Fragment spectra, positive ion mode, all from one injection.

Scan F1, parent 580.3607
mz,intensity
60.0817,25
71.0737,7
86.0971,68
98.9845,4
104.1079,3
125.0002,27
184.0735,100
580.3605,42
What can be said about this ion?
Likely formula C28H54NO9P ([M+H]+, ion C28H55NO9P+). Class: Glycerophospholipids. It comes off at 706 s.
Assigned peaks: 60.0817 C3H10N+; 86.0971 C5H12N+; 125.0002 C2H6O4P+; 184.0735 C5H15NO4P+; 580.3605 C28H55NO9P+ precursor

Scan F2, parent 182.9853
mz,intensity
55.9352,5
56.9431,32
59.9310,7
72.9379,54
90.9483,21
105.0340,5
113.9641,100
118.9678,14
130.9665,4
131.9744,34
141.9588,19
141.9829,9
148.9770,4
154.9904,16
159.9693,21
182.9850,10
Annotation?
Reads as inorganic or metal-containing ion. It comes off at 714 s.

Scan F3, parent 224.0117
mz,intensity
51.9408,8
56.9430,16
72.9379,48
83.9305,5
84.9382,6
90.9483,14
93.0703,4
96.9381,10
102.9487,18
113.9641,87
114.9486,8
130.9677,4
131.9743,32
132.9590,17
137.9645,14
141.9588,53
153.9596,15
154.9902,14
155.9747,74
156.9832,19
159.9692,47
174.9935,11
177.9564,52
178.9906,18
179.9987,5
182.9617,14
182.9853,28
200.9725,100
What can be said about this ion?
Reads as inorganic or metal-containing ion. It comes off at 713 s.

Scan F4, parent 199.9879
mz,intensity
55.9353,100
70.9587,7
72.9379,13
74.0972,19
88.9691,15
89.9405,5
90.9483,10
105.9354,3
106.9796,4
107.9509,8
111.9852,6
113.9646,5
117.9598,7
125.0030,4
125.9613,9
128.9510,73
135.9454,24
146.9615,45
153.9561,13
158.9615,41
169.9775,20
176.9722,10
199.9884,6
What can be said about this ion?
Reads as inorganic or metal-containing ion. It comes off at 713 s.

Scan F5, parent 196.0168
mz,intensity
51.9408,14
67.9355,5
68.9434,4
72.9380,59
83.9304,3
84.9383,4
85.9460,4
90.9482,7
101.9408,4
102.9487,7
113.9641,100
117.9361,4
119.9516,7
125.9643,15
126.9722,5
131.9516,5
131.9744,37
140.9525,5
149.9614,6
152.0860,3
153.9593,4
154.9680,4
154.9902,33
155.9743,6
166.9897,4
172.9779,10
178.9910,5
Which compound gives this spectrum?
Reads as inorganic or metal-containing ion. It comes off at 711 s.

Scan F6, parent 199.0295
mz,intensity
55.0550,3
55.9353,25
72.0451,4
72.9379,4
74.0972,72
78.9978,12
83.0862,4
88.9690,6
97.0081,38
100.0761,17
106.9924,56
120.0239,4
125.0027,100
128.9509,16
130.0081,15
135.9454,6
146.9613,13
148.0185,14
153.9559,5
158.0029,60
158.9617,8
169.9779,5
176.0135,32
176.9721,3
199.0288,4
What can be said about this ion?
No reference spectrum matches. Formula: undetermined. It comes off at 708 s.

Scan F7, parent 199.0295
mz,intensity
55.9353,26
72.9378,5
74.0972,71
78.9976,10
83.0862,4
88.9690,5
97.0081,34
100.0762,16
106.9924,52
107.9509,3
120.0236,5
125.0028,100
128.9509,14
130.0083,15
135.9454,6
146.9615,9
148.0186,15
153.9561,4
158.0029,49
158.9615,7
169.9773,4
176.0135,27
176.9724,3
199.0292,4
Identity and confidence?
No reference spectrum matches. Formula: undetermined. It comes off at 715 s.

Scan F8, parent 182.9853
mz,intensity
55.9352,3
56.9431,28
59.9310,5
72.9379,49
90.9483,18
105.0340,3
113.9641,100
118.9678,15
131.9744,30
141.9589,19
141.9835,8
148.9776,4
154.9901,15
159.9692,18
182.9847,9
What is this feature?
Reads as inorganic or metal-containing ion. It comes off at 708 s.

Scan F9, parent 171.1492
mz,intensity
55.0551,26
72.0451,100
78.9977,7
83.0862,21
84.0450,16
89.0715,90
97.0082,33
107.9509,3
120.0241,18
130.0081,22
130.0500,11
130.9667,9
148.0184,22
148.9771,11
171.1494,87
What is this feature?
Likely formula C9H18N2O ([M+H]+, ion C9H19N2O+). It comes off at 712 s.
Ranked candidates for C9H18N2O [M+H]+: 3-Cyclohexyl-1,1-dimethylurea, CN(C)C(=O)NC1CCCCC1 (0.49); none of these (0.51)
Assigned peaks: 55.0551 C4H7+; 72.0451 C3H6NO+ (loss of C6H13N); 83.0862 C6H11+ (loss of C3H8N2O); 84.0450 C4H6NO+ (loss of C5H13N); 89.0715 C3H9N2O+ (loss of C6H10); 171.1494 C9H19N2O+ precursor

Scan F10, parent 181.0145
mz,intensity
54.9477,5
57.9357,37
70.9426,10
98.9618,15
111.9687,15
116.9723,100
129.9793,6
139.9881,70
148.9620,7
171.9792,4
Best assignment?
Reads as inorganic or metal-containing ion. It comes off at 705 s.

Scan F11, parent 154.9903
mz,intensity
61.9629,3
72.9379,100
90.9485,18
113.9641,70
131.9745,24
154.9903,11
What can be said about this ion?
Reads as inorganic or metal-containing ion. It comes off at 714 s.

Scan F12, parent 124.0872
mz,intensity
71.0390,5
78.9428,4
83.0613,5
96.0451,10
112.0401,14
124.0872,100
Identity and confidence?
Ion formula C6H10N3+; adduct and structure open. This scan alone may not settle the call. It comes off at 709 s.

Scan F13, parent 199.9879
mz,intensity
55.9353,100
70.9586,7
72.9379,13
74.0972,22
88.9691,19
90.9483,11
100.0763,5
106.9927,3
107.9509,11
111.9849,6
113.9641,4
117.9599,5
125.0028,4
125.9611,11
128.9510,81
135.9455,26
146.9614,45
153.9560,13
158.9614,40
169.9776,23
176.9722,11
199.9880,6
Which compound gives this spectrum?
Reads as inorganic or metal-containing ion. It comes off at 706 s.

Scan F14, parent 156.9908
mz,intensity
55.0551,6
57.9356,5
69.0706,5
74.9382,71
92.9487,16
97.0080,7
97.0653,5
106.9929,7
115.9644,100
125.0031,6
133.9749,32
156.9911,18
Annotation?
Reads as inorganic or metal-containing ion. It comes off at 708 s.

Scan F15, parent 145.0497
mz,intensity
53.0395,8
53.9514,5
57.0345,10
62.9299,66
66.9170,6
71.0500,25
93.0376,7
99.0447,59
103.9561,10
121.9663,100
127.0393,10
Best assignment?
Ion formula C6H9O4+; adduct and structure open. Some main peaks are unassigned, so the spectrum may be mixed. It comes off at 709 s.

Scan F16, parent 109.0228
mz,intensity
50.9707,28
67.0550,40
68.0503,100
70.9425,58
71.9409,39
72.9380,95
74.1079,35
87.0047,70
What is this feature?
Reads as inorganic or metal-containing ion. This scan alone may not settle the call. It comes off at 711 s.

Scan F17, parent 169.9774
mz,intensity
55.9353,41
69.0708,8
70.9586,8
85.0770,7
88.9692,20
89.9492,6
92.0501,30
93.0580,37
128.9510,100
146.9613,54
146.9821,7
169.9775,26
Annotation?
Reads as inorganic or metal-containing ion. It comes off at 710 s.

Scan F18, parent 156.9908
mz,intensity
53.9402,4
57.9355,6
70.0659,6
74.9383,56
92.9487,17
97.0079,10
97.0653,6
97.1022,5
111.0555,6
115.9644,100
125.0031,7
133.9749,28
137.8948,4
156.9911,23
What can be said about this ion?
Reads as inorganic or metal-containing ion. It comes off at 714 s.

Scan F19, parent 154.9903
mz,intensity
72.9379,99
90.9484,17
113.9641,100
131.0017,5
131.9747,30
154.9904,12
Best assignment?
Reads as inorganic or metal-containing ion. It comes off at 708 s.

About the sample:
Acquired on: Q Exactive
Preparation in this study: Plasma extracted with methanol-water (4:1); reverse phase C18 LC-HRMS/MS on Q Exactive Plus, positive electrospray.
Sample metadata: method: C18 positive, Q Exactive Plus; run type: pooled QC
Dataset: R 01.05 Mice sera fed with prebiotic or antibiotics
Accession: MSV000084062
